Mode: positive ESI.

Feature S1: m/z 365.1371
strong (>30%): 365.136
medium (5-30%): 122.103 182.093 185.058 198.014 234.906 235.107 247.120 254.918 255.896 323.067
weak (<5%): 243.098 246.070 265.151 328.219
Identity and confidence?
Composition C20H22NaO5+; not identified further. This ion alone may not settle the call. RT 276 s.

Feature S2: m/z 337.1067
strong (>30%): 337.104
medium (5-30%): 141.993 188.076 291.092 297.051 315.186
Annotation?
Composition C18H18NaO5+; not identified further. This ion alone may not settle the call. RT 67 s.

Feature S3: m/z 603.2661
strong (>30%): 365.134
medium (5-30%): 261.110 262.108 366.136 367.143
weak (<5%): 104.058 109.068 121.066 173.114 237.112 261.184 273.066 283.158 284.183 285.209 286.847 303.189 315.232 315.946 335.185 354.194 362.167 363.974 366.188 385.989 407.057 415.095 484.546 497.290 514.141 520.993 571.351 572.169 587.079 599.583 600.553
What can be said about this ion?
Ion formula probably C29H39N4O10+. RT 238 s.
Peaks: 367.143 C12H23N4O9+
Structure candidates for C29H38N4O10 [M+H]+, most likely first: CN(C)C1C(=O)C(C(=O)NCNCCCCC(N)C(=O)O)=C(O)C2(O)C(=O)C3=C(O)c4c(O)cccc4C(C)(O)C3CC12 25% | not listed 75%

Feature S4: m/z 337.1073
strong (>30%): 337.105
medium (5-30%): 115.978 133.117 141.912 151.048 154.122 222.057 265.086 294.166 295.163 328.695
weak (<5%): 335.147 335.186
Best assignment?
Ion formula probably C18H18NaO5+. This ion alone may not settle the call. RT 186 s.

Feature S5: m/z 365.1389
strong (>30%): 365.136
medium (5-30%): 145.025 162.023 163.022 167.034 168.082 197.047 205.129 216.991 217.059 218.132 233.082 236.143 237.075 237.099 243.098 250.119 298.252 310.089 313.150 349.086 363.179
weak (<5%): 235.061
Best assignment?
Ion formula probably C20H22NaO5+. This ion alone may not settle the call. RT 179 s.

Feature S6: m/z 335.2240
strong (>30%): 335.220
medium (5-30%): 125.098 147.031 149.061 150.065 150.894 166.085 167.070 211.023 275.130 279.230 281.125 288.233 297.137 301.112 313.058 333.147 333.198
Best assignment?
Ion formula probably C20H31O4+. This scan alone may not settle the call. RT 288 s.

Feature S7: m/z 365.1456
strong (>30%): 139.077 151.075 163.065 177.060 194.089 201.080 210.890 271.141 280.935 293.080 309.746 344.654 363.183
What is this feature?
Ion formula probably C19H22N2NaO4+. This ion alone may not settle the call. RT 264 s.

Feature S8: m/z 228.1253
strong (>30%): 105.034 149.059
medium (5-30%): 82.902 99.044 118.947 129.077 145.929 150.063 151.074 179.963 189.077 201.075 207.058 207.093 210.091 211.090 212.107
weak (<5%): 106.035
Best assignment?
[M+NH4]+ of C11H14O4, probably 2-(2-Hydroxyethoxy)ethyl benzoate, O=C(OCCOCCO)c1ccccc1. Class: Benzene and substituted derivatives. RT 193 s.
Peaks: 99.044 C5H7O2+ | 105.034 C7H5O+ benzoyl | 149.059 C9H9O2+ (*CCOC(=O)c1ccccc1) | 151.074 C9H11O2+ (*CCOC(=O)c1ccccc1)
Structure candidates for C11H14O4 [M+NH4]+, most likely first: 2-(2-Hydroxyethoxy)ethyl benzoate, O=C(OCCOCCO)c1ccccc1 79% | not listed 21%

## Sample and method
Organism: Homo sapiens
Acquired on: maXis
Sample: material: skin swab
Study: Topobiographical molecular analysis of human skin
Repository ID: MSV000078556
